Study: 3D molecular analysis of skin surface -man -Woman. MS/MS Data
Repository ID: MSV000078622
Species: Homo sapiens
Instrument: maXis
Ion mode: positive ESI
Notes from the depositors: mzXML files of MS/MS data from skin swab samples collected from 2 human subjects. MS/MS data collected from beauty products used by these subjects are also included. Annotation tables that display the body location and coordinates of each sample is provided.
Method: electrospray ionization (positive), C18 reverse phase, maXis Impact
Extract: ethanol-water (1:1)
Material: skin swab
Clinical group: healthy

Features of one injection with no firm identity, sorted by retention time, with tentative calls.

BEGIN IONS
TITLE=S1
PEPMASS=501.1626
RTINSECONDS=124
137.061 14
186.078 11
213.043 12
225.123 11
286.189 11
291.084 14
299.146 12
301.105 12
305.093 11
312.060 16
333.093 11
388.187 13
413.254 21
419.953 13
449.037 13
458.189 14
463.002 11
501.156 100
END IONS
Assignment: Best ion formula, uncertain: C20H30NaO13+. Another ion of the same compound would help confirm this.

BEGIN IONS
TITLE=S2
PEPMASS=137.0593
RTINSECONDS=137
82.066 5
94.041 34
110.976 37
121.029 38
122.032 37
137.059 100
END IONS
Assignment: Best ion formula, uncertain: C8H9O2+.

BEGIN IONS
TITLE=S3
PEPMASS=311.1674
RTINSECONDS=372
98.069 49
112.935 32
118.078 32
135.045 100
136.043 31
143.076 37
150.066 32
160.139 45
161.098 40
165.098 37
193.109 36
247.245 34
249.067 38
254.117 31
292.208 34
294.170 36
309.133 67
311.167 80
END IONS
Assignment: Best ion formula, uncertain: C20H23O3+. This scan alone may not settle the call. Some main peaks are unassigned, so the spectrum may be mixed.

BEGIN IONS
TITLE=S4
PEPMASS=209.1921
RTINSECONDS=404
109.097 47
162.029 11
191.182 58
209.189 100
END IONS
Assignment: Best ion formula, uncertain: C14H25O+. This scan alone may not settle the call.
